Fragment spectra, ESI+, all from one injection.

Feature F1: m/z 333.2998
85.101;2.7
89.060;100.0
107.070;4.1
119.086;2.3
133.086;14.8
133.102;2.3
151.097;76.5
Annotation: Tentatively 2-[2-(2-tridecoxyethoxy)ethoxy]ethanol, CCCCCCCCCCCCCOCCOCCOCCO or a related isomer (C19H40O4, [M+H]+). Likely class: Organooxygen compounds. (p = 0.69). Retention 10.9 min.
Peak assignments: 151.097: C6H15O4+; 107.070: C4H11O3+
Structure candidates for C19H40O4 [M+H]+, most likely first: 2-[2-(2-tridecoxyethoxy)ethoxy]ethanol, CCCCCCCCCCCCCOCCOCCOCCO 0.69; none of these 0.31

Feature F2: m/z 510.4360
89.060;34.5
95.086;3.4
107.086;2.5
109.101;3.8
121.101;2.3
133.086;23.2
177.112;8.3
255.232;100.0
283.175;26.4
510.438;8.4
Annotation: Ion C27H60NO7+, likely [M+NH4]+ of C27H56O7; structure open. This scan alone may not settle the call. (p = 0.90). Retention 10.9 min.
Peak assignments: 510.438: C27H60NO7+ precursor; 283.175: C12H27O7+; 255.232: C16H31O2+
Structure candidates for C27H56O7 [M+NH4]+, most likely first: CCCCCCCCCCCCCCCOCCOCCOCCOCCOCCOCCO 0.37; none of these 0.63

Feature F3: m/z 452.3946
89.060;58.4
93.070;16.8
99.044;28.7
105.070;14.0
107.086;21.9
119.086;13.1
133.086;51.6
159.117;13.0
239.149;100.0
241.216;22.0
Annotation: Tentative composition C24H54NO6+. (p = 0.57). Retention 10.7 min.
Peak assignments: 241.216: C15H29O2+; 239.149: C10H23O6+; 159.117: C12H15+; 119.086: C9H11+; 107.086: C8H11+; 105.070: C8H9+; 99.044: C5H7O2+; 93.070: C7H9+
Structure candidates for C24H50O6 [M+NH4]+, most likely first: CCCCCCCCCCCCCCOCCOCCOCCOCCOCCO 0.34; none of these 0.66

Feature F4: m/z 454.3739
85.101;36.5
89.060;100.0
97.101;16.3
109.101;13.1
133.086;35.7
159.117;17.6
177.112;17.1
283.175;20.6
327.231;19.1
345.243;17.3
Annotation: Ion C23H52NO7+, likely [M+NH4]+ of C23H48O7; structure open. Likely class: Organooxygen compounds. This scan alone may not settle the call. (p = 0.88). Retention 10.5 min.
Peak assignments: 283.175: C12H27O7+; 177.112: C8H17O4+; 159.117: C12H15+; 133.086: C6H13O3+; 109.101: C8H13+; 97.101: C7H13+; 89.060: C4H9O2+; 85.101: C6H13+

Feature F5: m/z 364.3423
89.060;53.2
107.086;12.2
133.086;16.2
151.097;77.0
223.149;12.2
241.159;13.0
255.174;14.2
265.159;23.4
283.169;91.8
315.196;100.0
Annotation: Tentative composition C20H46NO4+. This scan alone may not settle the call. Much of the strong signal is not assigned to this ion. Retention 10.6 min.

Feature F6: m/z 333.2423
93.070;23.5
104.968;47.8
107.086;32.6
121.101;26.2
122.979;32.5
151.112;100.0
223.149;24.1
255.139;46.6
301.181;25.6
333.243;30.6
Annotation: Ion C21H33O3+, likely [M+H]+ of C21H32O3; structure open. (p = 0.85). Retention 10.4 min.
Peak assignments: 333.243: C21H33O3+ precursor; 151.112: C10H15O+; 121.101: C9H13+; 107.086: C8H11+; 93.070: C7H9+

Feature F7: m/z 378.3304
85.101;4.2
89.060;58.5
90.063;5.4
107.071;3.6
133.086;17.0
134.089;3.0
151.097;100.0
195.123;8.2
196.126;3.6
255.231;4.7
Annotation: Tentative composition C21H45O5+. What was isolated is the M+1 isotope of that ion. (p = 0.74). Retention 10.9 min.

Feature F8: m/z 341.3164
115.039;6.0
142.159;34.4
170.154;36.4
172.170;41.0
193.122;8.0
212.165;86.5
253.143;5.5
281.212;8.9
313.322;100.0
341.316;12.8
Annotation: Ion C20H41N2O2+, likely [M+H]+ of C20H40N2O2; structure open. (p = 0.80). Retention 10.5 min.
Peak assignments: 341.316: C20H41N2O2+ precursor; 313.322: C19H41N2O+; 212.165: C12H22NO2+; 172.170: C10H22NO+; 170.154: C10H20NO+; 142.159: C9H20N+

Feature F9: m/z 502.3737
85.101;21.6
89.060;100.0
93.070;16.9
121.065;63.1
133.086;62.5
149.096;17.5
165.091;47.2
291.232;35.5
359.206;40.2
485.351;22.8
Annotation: Tentatively CCCCCCCCCc1ccc(OCCOCCOCCOCCOCCOCCO)cc1 or a related isomer (C27H48O7, [M+NH4]+). (p = 0.51). Retention 10.6 min.
Peak assignments: 359.206: C18H31O7+; 165.091: C10H13O2+; 149.096: C10H13O+; 121.065: C8H9O+; 93.070: C7H9+; 85.101: C6H13+
Structure candidates for C27H48O7 [M+NH4]+, most likely first: CCCCCCC(C)(C)c1ccc(OCCOCCOCCOCCOCCOCCO)cc1 0.21; CCCCCCCCCc1ccc(OCCOCCOCCOCCOCCOCCO)cc1 0.14; none of these 0.65

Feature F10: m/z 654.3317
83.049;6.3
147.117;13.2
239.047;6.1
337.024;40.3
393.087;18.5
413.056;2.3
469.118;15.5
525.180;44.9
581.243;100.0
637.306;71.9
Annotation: Tentatively CC(C)(C)c1ccc(OP2(=O)OCC3(CO2)COP(=O)(Oc2ccc(C(C)(C)C)cc2C(C)(C)C)OC3)c(C(C)(C)C)c1 (C33H50O8P2, [M+NH4]+). (p = 0.66). Retention 10.8 min.
Peak assignments: 637.306: C33H51O8P2+; 581.243: C29H43O8P2+; 525.180: C25H35O8P2+; 469.118: C21H27O8P2+; 393.087: C15H23O8P2+; 337.024: C11H15O8P2+; 239.047: C11H12O4P+; 147.117: C11H15+; 83.049: C5H7O+
Structure candidates for C33H50O8P2 [M+NH4]+, most likely first: CC(C)(C)c1ccc(OP2(=O)OCC3(CO2)COP(=O)(Oc2ccc(C(C)(C)C)cc2C(C)(C)C)OC3)c(C(C)(C)C)c1 0.66; none of these 0.34

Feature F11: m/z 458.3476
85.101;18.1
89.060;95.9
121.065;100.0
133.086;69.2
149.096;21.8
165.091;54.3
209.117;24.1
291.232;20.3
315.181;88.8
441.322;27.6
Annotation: Tentatively CCCCCCCCCc1ccc(OCCOCCOCCOCCOCCO)cc1 or a related isomer (C25H44O6, [M+NH4]+). Likely class: Benzene and substituted derivatives. (p = 0.51). Retention 10.6 min.
Peak assignments: 441.322: C25H45O6+; 315.181: C16H27O6+; 209.117: C12H17O3+; 165.091: C10H13O2+; 149.096: C10H13O+; 121.065: C8H9O+; 85.101: C6H13+
Structure candidates for C25H44O6 [M+NH4]+, most likely first: CCCCCCC(C)(C)c1ccc(OCCOCCOCCOCCOCCO)cc1 0.28; CCCCCCCCCc1ccc(OCCOCCOCCOCCOCCO)cc1 0.14; none of these 0.58

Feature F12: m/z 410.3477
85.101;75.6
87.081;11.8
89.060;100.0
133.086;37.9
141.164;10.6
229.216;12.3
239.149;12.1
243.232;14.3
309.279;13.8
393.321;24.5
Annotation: Tentatively 2-[2-[2-[2-(2-undecoxyethoxy)ethoxy]ethoxy]ethoxy]ethanol, CCCCCCCCCCCOCCOCCOCCOCCOCCO or a related isomer (C21H44O6, [M+NH4]+). Likely class: Organooxygen compounds. (p = 0.50). Retention 10.5 min.
Peak assignments: 393.321: C21H45O6+; 309.279: C20H37O2+; 239.149: C10H23O6+; 141.164: C10H21+; 87.081: C5H11O+; 85.101: C6H13+

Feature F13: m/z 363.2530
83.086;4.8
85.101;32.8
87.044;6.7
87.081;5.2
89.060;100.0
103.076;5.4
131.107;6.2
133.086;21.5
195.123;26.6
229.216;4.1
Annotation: Tentative composition C22H35O4+. This ion alone may not settle the call. (p = 0.66). Retention 10.7 min.
Peak assignments: 229.216: C14H29O2+; 131.107: C7H15O2+; 103.076: C5H11O2+; 87.081: C5H11O+; 87.044: C4H7O2+; 85.101: C6H13+; 83.086: C6H11+

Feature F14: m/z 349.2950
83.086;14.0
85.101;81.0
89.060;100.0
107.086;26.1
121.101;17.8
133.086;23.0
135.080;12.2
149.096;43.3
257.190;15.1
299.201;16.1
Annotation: Tentative composition C19H41O5+. (p = 0.56). Retention 10.5 min.
Peak assignments: 149.096: C10H13O+; 135.080: C9H11O+; 121.101: C9H13+; 107.086: C8H11+; 85.101: C6H13+; 83.086: C6H11+

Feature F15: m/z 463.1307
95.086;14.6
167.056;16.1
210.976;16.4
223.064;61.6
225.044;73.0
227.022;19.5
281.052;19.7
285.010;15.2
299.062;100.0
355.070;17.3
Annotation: Small ions: 95.086 C7H11+. No confident formula. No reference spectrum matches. Retention 10.8 min.

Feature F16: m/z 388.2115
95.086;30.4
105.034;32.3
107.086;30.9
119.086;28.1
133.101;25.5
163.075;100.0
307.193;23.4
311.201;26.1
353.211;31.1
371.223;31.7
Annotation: Composition C22H30NO5+; not identified further. This scan alone may not settle the call. (p = 0.94). Retention 10.4 min.
Peak assignments: 311.201: C21H27O2+; 307.193: C21H25NO+•; 163.075: C10H11O2+; 133.101: C10H13+; 119.086: C9H11+; 107.086: C8H11+; 105.034: C7H5O+; 95.086: C7H11+

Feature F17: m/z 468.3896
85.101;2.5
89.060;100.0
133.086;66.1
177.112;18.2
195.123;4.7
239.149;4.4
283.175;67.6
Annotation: Ion C24H54NO7+, likely [M+NH4]+ of C24H50O7; structure open. Likely class: Organooxygen compounds. (p = 0.84). Retention 10.5 min.
Peak assignments: 283.175: C12H27O7+; 239.149: C10H23O6+; 195.123: C8H19O5+
Structure candidates for C24H50O7 [M+NH4]+, most likely first: Hexaethylene glycol monododecyl ether, CCCCCCCCCCCCOCCOCCOCCOCCOCCOCCO 0.29; CCCCCCCCCCC(C)OCCOCCOCCOCCOCCOCCO (in silico) 0.05; none of these 0.66

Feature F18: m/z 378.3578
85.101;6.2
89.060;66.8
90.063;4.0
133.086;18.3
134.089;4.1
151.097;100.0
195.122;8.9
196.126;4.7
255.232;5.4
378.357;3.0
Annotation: Tentatively 2-[2-(2-pentadecoxyethoxy)ethoxy]ethanol, CCCCCCCCCCCCCCCOCCOCCOCCO or a related isomer (C21H44O4, [M+NH4]+). Likely class: Organooxygen compounds. (p = 0.64). Retention 10.9 min.
Peak assignments: 378.357: C21H48NO4+ precursor; 151.097: C6H15O4+; 85.101: C6H13+
Structure candidates for C21H44O4 [M+NH4]+, most likely first: 2-[2-(2-pentadecoxyethoxy)ethoxy]ethanol, CCCCCCCCCCCCCCCOCCOCCOCCO 0.64; none of these 0.36

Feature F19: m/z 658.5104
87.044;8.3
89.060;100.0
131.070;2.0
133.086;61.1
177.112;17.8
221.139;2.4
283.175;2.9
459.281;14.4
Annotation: Ion C33H72NO11+, likely [M+NH4]+ of C33H68O11; structure open. Likely class: Organooxygen compounds. (p = 0.78). Retention 10.8 min.
Peak assignments: 459.281: C20H43O11+; 177.112: C8H17O4+; 133.086: C6H13O3+; 89.060: C4H9O2+; 87.044: C4H7O2+
Structure candidates for C33H68O11 [M+NH4]+, most likely first: C13-Alcohol-10-ethoxylate, CCCCCCCCCCCCCOCCOCCOCCOCCOCCOCCOCCOCCOCCOCCO 0.23; CCCCCCCCCCCC(C)OCCOCCOCCOCCOCCOCCOCCOCCOCCOCCO 0.20; CC(C)CCCCCCCCCCOCCOCCOCCOCCOCCOCCOCCOCCOCCOCCO 0.05; none of these 0.52

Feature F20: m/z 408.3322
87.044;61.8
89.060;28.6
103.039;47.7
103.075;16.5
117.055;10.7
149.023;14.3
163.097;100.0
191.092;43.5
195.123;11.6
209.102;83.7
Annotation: Tentatively methyl 2-[2-[2-(2-dodecoxyethoxy)ethoxy]ethoxy]acetate, CCCCCCCCCCCCOCCOCCOCCOCC(=O)OC or a related isomer (C21H42O6, [M+NH4]+). This scan alone may not settle the call. (p = 0.50). Retention 10.8 min.
Peak assignments: 209.102: C8H17O6+; 195.123: C8H19O5+; 191.092: C8H15O5+; 163.097: C7H15O4+; 117.055: C5H9O3+; 103.075: C5H11O2+; 103.039: C4H7O3+; 87.044: C4H7O2+
Structure candidates for C21H42O6 [M+NH4]+, most likely first: methyl 2-[2-[2-(2-dodecoxyethoxy)ethoxy]ethoxy]acetate, CCCCCCCCCCCCOCCOCCOCCOCC(=O)OC 0.28; none of these 0.72

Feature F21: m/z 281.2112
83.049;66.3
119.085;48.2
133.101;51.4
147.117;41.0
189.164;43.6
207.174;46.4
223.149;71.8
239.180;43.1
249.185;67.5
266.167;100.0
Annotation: Tentative composition C17H29O3+. (p = 0.72). Retention 10.6 min.
Peak assignments: 249.185: C16H25O2+; 207.174: C14H23O+; 189.164: C14H21+; 147.117: C11H15+; 133.101: C10H13+; 119.085: C9H11+; 83.049: C5H7O+

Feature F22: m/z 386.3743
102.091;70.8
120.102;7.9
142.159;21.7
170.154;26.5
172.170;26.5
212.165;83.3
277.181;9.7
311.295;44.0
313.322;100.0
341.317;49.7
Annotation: Tentative composition C22H48N3O2+. This scan alone may not settle the call. (p = 0.83). Retention 10.5 min.
Peak assignments: 341.317: C20H41N2O2+; 313.322: C19H41N2O+; 311.295: C20H39O2+; 212.165: C12H22NO2+; 172.170: C10H22NO+; 170.154: C10H20NO+; 142.159: C9H20N+; 120.102: C5H14NO2+; 102.091: C5H12NO+

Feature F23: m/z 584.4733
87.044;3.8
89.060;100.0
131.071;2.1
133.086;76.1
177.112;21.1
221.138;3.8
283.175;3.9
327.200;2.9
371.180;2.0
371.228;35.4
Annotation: Tentatively CCCCCCCCCCCCCCOCCOCCOCCOCCOCCOCCOCCOCCO or a related isomer (C30H62O9, [M+NH4]+). (p = 0.60). Retention 11.0 min.
Peak assignments: 371.228: C16H35O9+; 177.112: C8H17O4+; 133.086: C6H13O3+; 89.060: C4H9O2+
Structure candidates for C30H62O9 [M+NH4]+, most likely first: CCCCCCCCCCCCCCOCCOCCOCCOCCOCCOCCOCCOCCO 0.60; none of these 0.40

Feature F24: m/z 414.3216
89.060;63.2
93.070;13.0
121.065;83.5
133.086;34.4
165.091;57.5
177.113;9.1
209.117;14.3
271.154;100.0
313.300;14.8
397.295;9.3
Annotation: Ion C23H44NO5+, likely [M+NH4]+ of C23H40O5; structure open. (p = 0.97). Retention 10.7 min.
Peak assignments: 397.295: C23H41O5+; 271.154: C14H23O5+; 209.117: C12H17O3+; 165.091: C10H13O2+; 121.065: C8H9O+; 93.070: C7H9+
Structure candidates for C23H40O5 [M+NH4]+, most likely first: CCCCCCC(C)(C)c1ccc(OCCOCCOCCOCCO)cc1 0.30; none of these 0.70

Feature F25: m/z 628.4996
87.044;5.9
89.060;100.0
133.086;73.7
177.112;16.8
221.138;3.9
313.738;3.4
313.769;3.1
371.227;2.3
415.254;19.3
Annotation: Tentatively CCCCCCCCCCCCCCOCCOCCOCCOCCOCCOCCOCCOCCOCCO or a related isomer (C32H66O10, [M+NH4]+). (p = 0.65). Retention 11.0 min.
Peak assignments: 415.254: C18H39O10+; 177.112: C8H17O4+; 133.086: C6H13O3+; 89.060: C4H9O2+; 87.044: C4H7O2+
Structure candidates for C32H66O10 [M+NH4]+, most likely first: CCCCCCCCCCCCCCOCCOCCOCCOCCOCCOCCOCCOCCOCCO 0.65; none of these 0.35

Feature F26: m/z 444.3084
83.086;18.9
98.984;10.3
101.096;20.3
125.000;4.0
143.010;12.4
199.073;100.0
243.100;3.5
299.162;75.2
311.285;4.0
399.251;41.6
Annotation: Ion C20H47NO7P+, likely [M+NH4]+ of C20H43O7P; structure open. (p = 0.83). Retention 10.4 min.
Peak assignments: 399.251: C18H40O7P+; 299.162: C12H28O6P+; 199.073: C6H16O5P+; 143.010: C2H8O5P+; 125.000: C2H6O4P+; 101.096: C6H13O+; 98.984: H4O4P+; 83.086: C6H11+
Structure candidates for C20H43O7P [M+NH4]+, most likely first: CCCCCCOCCOP(=O)(OCCOCCCC)OCCOCCCC (in silico) 0.10; none of these 0.90

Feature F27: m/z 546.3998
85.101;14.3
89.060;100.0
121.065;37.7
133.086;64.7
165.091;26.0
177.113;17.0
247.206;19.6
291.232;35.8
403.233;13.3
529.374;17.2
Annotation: Tentatively CCCCCCCCCc1ccc(OCCOCCOCCOCCOCCOCCOCCO)cc1 or a related isomer (C29H52O8, [M+NH4]+). (p = 0.52). Retention 10.6 min.
Peak assignments: 529.374: C29H53O8+; 403.233: C20H35O8+; 291.232: C19H31O2+; 247.206: C17H27O+; 165.091: C10H13O2+; 121.065: C8H9O+; 85.101: C6H13+
Structure candidates for C29H52O8 [M+NH4]+, most likely first: CCCCCCCCCc1ccc(OCCOCCOCCOCCOCCOCCOCCO)cc1 0.23; CCCCCCC(C)(C)c1ccc(OCCOCCOCCOCCOCCOCCOCCO)cc1 0.11; CCCCCCCCCc1ccccc1OCCOCCOCCOCCOCCOCCOCCO 0.05; CCC(C)CCC(CC)c1ccc(OCCOCCOCCOCCOCCOCCOCCO)cc1 0.04; none of these 0.57

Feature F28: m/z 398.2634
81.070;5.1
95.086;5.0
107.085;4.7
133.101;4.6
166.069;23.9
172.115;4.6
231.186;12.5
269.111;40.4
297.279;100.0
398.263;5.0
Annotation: Tentative composition C24H36N3S+. Much of the strong signal is not assigned to this ion. Retention 10.3 min.

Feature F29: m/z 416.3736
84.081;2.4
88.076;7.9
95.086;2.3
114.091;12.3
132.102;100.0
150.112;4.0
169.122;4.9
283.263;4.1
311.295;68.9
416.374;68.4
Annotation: Tentatively CCCCCCCCCCCCCCCCCC(=O)OCCN(CCO)CCO or a related isomer (C24H49NO4, [M+H]+). (p = 0.64). Retention 10.3 min.
Peak assignments: 416.374: C24H50NO4+ precursor; 311.295: C20H39O2+; 283.263: C18H35O2+; 169.122: C10H17O2+; 132.102: C6H14NO2+; 114.091: C6H12NO+; 88.076: C4H10NO+
Structure candidates for C24H49NO4 [M+H]+, most likely first: CCCCCCCCCCCCCCCCCC(=O)OCCN(CCO)CCO 0.64; none of these 0.36

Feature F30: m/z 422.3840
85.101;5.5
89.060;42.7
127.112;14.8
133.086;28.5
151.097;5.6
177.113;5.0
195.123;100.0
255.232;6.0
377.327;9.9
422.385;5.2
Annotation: Tentatively 2-[2-[2-(2-pentadecoxyethoxy)ethoxy]ethoxy]ethanol, CCCCCCCCCCCCCCCOCCOCCOCCOCCO or a related isomer (C23H48O5, [M+NH4]+). (p = 0.52). Retention 10.9 min.
Peak assignments: 422.385: C23H52NO5+ precursor; 377.327: C21H45O5+; 195.123: C8H19O5+; 151.097: C6H15O4+; 127.112: C8H15O+; 85.101: C6H13+
Structure candidates for C23H48O5 [M+NH4]+, most likely first: 2-[2-[2-(2-pentadecoxyethoxy)ethoxy]ethoxy]ethanol, CCCCCCCCCCCCCCCOCCOCCOCCOCCO 0.52; CC(C)CCCC(C)CCCC(C)CCOCCOCCOCCOCCO 0.05; none of these 0.43

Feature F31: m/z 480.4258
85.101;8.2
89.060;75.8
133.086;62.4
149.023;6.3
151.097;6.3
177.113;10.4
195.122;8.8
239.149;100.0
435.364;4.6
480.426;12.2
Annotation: Tentatively 2-[2-[2-[2-(2-hexadecoxyethoxy)ethoxy]ethoxy]ethoxy]ethanol, CCCCCCCCCCCCCCCCOCCOCCOCCOCCOCCO or a related isomer (C26H54O6, [M+NH4]+). (p = 0.55). Retention 11.0 min.
Peak assignments: 480.426: C26H58NO6+ precursor; 239.149: C10H23O6+; 195.122: C8H19O5+; 151.097: C6H15O4+; 85.101: C6H13+
Structure candidates for C26H54O6 [M+NH4]+, most likely first: 2-[2-[2-[2-(2-hexadecoxyethoxy)ethoxy]ethoxy]ethoxy]ethanol, CCCCCCCCCCCCCCCCOCCOCCOCCOCCOCCO 0.55; CCCCCCCCCCCCCCC(C)OCCOCCOCCOCCOCCO (in silico) 0.04; none of these 0.41

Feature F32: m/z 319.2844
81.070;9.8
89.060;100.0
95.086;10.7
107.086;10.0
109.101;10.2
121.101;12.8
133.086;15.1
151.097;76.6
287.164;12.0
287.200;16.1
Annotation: Ion C18H39O4+, likely [M+H]+ of C18H38O4; structure open. This scan alone may not settle the call. (p = 0.71). Retention 10.6 min.
Peak assignments: 151.097: C6H15O4+; 121.101: C9H13+; 109.101: C8H13+; 107.086: C8H11+; 95.086: C7H11+; 81.070: C6H9+
Structure candidates for C18H38O4 [M+H]+, most likely first: Triethylene Glycol Monododecyl Ether, CCCCCCCCCCCCOCCOCCOCCO 0.15; none of these 0.85

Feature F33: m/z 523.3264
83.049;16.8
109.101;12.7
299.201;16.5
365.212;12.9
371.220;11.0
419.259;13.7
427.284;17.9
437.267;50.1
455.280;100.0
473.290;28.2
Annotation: Ion C29H47O8+, likely [M+H]+ of C29H46O8; structure open. (p = 0.86). Retention 10.9 min.
Peak assignments: 473.290: C28H41O6+; 455.280: C28H39O5+; 427.284: C27H39O4+; 419.259: C28H35O3+; 299.201: C20H27O2+; 109.101: C8H13+; 83.049: C5H7O+

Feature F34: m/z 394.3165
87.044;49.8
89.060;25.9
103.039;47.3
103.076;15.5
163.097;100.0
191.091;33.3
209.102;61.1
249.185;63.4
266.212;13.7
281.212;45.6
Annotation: Ion C20H44NO6+, likely [M+NH4]+ of C20H40O6; structure open. This scan alone may not settle the call. (p = 0.91). Retention 10.6 min.
Peak assignments: 281.212: C17H29O3+; 209.102: C8H17O6+; 191.091: C8H15O5+; 163.097: C7H15O4+; 103.076: C5H11O2+; 103.039: C4H7O3+; 89.060: C4H9O2+; 87.044: C4H7O2+

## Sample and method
Source given for the study: Ocean Environmental Samples
Instrument: Q Exactive
Study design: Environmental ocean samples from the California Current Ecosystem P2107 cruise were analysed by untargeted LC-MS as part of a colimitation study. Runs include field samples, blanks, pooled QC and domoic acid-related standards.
This injection: method: Q Exactive
Dataset: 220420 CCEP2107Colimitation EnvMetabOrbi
Tags: Ocean
